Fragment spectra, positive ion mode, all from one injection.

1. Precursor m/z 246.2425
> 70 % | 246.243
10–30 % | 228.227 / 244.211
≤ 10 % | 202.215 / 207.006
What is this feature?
Composition C14H32NO2+; not identified further. A better scan would help confirm this. RT 4.6 min.

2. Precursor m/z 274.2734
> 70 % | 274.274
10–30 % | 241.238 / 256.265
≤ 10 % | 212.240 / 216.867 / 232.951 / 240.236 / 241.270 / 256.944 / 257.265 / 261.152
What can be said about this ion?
Best ion formula, uncertain: C16H36NO2+. RT 5.3 min.

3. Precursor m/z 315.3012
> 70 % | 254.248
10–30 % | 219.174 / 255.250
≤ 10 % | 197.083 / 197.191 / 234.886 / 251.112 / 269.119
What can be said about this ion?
Best ion formula, uncertain: C18H39N2O2+. A better scan would help confirm this. RT 5.7 min.
Peak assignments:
- 254.248 = C16H32NO+ (loss of C2H7NO)

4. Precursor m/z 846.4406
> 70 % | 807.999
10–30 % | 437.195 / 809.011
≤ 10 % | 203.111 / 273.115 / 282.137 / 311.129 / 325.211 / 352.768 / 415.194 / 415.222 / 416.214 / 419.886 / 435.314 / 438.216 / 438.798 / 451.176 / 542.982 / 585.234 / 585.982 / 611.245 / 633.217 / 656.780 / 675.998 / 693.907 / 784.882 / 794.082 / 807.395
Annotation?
Best ion formula, uncertain: C48H64NO12+. This ion alone may not settle the call. Some main peaks are unassigned, so the spectrum may be mixed. RT 5.9 min.

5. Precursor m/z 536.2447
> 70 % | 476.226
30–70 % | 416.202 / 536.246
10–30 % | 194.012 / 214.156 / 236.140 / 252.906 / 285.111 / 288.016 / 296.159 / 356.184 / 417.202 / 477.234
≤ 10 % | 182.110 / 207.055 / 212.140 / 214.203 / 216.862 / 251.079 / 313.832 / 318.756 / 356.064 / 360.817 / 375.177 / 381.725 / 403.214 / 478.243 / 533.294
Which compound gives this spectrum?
Best ion formula, uncertain: C25H39NNaO10+. A better scan would help confirm this. RT 5.7 min.
Peak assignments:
- 536.246 = C25H39NNaO10+ (precursor)
- 478.243 = C25H36NO8+ (loss of H3NaO2)
- 476.226 = C23H35NNaO8+ (loss of C2H4O2)
- 375.177 = C19H28NaO6+
- 356.184 = C19H27NNaO4+
- 285.111 = C17H17O4+
- 236.140 = C15H19NNa+
- 214.156 = C13H21NNa+
- 212.140 = C13H19NNa+

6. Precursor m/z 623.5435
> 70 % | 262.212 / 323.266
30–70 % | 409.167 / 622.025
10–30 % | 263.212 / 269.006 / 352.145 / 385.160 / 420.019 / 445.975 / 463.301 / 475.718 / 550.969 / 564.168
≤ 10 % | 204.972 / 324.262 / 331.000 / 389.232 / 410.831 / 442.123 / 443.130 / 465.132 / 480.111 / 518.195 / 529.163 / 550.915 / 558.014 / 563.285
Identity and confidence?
Best ion formula, uncertain: C34H72N4NaO4+. This ion alone may not settle the call. RT 5.3 min.

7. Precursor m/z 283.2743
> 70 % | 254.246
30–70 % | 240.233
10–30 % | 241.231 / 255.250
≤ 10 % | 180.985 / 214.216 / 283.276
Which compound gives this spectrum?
Best ion formula, uncertain: C17H35N2O+. A better scan would help confirm this. RT 5.4 min.

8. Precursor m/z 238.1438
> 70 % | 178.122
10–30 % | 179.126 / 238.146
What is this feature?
Ion C13H20NO3+, likely [M+H]+ of C13H19NO3; structure open. RT 4.9 min.
Peak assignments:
- 238.146 = C13H20NO3+ (precursor)
- 178.122 = C11H16NO+ (loss of C2H4O2)

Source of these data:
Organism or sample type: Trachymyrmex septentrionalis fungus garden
MS platform: maXis
Study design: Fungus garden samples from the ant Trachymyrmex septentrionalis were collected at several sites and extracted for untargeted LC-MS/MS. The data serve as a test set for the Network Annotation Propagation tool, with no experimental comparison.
Sample metadata: material: fungus garden; method: C18 reversed phase, ESI, maXis Q-TOF; extract: dichloromethane/methanol
Study: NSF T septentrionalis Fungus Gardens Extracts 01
